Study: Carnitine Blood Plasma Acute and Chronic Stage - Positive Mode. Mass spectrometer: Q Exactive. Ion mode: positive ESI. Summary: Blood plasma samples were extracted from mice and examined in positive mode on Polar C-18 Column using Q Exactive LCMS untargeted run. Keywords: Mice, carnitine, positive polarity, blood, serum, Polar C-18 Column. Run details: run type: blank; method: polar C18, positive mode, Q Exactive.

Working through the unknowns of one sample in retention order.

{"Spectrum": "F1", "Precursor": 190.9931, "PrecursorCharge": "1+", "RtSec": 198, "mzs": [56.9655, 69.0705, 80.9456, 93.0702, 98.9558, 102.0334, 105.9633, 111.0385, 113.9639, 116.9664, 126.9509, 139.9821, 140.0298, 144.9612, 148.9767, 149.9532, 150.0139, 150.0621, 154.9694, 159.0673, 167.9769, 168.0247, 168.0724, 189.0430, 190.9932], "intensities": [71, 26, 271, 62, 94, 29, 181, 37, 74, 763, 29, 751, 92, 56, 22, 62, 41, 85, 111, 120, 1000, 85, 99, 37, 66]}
Reads as inorganic or metal-containing ion.

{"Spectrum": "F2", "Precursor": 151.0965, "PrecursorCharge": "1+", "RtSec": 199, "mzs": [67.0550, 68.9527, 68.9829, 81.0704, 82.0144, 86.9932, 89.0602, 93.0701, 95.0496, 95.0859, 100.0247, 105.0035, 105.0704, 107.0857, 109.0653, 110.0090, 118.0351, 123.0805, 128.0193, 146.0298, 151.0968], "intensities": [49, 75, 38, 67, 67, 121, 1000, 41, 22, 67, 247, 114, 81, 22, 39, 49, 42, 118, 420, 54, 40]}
Likely Triethylene glycol, OCCOCCOCCO (C6H14O4, [M+H]+). Some main peaks are unassigned, so the spectrum may be mixed.

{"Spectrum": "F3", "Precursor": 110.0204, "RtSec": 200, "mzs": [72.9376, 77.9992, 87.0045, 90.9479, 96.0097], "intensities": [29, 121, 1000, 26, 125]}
Reads as magnesium adduct ion (MgC2H4N3O+).

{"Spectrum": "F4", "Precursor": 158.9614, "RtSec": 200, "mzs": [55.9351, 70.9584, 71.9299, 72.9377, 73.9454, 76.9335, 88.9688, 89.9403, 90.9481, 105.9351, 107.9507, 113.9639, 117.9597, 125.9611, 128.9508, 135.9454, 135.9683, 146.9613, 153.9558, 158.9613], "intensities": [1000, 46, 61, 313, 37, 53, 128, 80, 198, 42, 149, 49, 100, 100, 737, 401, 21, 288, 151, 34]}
Reads as inorganic or metal-containing ion.

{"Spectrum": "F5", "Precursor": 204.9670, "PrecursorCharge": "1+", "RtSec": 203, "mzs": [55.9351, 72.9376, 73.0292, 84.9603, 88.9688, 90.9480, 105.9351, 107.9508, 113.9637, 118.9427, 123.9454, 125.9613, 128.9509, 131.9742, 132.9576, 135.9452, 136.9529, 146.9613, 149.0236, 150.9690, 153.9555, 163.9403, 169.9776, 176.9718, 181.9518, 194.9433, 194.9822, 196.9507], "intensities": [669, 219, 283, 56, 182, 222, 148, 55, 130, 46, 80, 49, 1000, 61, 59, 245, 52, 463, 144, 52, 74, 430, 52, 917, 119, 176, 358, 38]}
Reads as inorganic or metal-containing ion.

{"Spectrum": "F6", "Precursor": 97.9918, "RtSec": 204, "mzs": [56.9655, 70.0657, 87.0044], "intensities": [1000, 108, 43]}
Reads as inorganic or metal-containing ion. A better scan would help confirm this.

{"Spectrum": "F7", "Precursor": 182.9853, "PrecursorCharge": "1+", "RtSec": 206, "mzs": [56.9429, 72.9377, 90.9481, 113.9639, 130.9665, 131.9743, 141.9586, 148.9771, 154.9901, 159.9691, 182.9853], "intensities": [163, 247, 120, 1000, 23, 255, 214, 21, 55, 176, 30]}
Reads as inorganic or metal-containing ion.

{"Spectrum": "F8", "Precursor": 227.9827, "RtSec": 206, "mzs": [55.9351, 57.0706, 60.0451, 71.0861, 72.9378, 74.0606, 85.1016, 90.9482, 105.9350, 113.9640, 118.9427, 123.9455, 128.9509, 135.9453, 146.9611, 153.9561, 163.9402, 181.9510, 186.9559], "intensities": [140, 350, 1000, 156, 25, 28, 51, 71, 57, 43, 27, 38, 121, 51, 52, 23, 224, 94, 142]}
Low-mass fragments fit 60.0451 C2H6NO+.

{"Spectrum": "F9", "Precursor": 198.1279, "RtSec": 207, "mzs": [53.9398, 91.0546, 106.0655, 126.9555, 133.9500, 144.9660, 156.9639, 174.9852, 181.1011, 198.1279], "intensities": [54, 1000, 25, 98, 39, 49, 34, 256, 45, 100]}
Composition C14H16N+; not identified further. Likely class: Benzene and substituted derivatives. A better scan would help confirm this.
Assigned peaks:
- 91.0546 C7H7+
- 181.1011 C14H13+
- 198.1279 C14H16N+ precursor

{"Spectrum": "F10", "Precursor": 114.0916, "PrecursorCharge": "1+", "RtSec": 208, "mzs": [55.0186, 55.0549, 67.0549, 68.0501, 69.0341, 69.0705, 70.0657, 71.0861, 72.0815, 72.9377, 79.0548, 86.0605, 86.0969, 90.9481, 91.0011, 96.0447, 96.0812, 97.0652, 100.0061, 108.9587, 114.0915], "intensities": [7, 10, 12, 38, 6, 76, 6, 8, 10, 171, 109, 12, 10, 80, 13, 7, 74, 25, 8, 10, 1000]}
Ion C6H12NO+, likely [M+H]+ of C6H11NO; structure open.
Chance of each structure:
- Caprolactam, OC1=NCCCCC1 as [M+H]+ 0.12
- Aminocaproic acid, NCCCCCC(=O)O as [M+H-H2O]+ 0.04
- Leucine, CC(C)CC(N)C(=O)O as [M+H-H2O]+ 0.04
- 3-iminohexan-2-one, CCCC(=N)C(C)=O as [M+H]+ 0.03
- other 0.77
Assigned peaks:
- 55.0186 C3H3O+
- 55.0549 C4H7+
- 67.0549 C5H7+
- 68.0501 C4H6N+
- 69.0705 C5H9+
- 71.0861 C5H11+
- 72.0815 C4H10N+
- 79.0548 C6H7+
- 86.0605 C4H8NO+
- 86.0969 C5H12N+
- 96.0812 C6H10N+
- 97.0652 C6H9O+
- 114.0915 C6H12NO+ precursor

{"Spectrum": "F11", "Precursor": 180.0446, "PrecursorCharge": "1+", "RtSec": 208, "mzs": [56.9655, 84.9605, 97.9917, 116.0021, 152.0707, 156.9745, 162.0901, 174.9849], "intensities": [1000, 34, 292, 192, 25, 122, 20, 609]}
Reads as calcium adduct ion (CaC6H10N3O+).

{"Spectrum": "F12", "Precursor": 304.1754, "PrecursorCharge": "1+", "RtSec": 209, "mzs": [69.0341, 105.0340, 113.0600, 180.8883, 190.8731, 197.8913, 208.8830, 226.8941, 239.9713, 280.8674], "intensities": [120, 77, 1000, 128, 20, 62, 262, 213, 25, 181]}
Likely C=C(C)C(=O)OCCOCCOCCOC(=O)C(=C)C (C14H22O6, [M+NH4]+).
Chance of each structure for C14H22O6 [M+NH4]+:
- C=C(C)C(=O)OCCOCCOCCOC(=O)C(=C)C 0.74
- other 0.26
Assigned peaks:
- 69.0341 C4H5O+ from *C(=O)C(=C)C
- 105.0340 C7H5O+
- 113.0600 C6H9O2+ from *CCOC(=O)C(=C)C

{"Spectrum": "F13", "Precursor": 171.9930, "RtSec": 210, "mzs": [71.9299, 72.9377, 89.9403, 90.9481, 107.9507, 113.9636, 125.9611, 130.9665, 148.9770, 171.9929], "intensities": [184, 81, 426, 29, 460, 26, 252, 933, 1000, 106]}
Reads as inorganic or metal-containing ion.

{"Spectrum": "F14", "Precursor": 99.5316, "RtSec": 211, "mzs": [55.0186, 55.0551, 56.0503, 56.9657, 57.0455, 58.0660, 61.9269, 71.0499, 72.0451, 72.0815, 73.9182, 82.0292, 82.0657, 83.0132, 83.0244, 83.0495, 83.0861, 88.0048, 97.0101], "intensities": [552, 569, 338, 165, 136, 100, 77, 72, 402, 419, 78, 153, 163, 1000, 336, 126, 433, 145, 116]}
No confident match or formula.

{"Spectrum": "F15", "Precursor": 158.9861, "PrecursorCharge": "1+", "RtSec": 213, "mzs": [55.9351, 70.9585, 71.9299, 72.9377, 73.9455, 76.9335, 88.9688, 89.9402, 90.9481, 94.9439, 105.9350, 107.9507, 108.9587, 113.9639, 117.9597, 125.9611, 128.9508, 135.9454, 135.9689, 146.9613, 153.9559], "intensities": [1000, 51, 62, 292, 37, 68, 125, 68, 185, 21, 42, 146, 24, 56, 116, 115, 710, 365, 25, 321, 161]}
Reads as inorganic or metal-containing ion.

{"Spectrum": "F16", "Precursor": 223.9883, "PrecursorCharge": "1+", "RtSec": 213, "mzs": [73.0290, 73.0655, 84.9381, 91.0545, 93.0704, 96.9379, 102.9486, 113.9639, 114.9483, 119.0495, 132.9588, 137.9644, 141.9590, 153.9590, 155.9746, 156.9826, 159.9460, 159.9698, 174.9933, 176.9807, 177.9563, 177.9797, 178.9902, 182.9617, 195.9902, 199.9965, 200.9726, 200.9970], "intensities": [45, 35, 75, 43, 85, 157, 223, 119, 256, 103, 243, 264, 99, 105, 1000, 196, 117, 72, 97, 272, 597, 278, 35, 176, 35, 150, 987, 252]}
Reads as inorganic or metal-containing ion.

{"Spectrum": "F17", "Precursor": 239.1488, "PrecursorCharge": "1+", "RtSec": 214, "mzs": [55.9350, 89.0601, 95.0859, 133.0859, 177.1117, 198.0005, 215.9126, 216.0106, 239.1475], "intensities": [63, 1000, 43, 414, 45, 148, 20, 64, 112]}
Likely pentaethylene glycol, OCCOCCOCCOCCOCCO (C10H22O6, [M+H]+). Likely class: Organooxygen compounds.
Chance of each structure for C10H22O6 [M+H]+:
- pentaethylene glycol, OCCOCCOCCOCCOCCO 0.80
- other 0.20
Assigned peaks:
- 89.0601 C4H9O2+ from *CCOCCO
- 95.0859 C7H11+
- 133.0859 C6H13O3+ from *CCOCCOCCO
- 177.1117 C8H17O4+ from *CCOCCOCCOCCO
- 239.1475 C10H23O6+ precursor

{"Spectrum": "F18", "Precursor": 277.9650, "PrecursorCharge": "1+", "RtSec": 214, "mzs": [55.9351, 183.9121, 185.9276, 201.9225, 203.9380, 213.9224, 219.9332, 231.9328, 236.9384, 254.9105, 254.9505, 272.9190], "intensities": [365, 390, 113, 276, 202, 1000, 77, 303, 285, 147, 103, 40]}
Reads as inorganic or metal-containing ion.

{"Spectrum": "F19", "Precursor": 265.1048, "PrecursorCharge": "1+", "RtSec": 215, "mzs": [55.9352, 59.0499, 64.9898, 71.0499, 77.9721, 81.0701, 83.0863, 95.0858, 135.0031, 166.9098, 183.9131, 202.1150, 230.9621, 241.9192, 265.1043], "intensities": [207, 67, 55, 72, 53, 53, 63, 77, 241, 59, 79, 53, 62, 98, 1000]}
Low-mass fragments fit 95.0858 C7H11+, 83.0863 C6H11+, 81.0701 C6H9+, 71.0499 C4H7O+, 59.0499 C3H7O+.
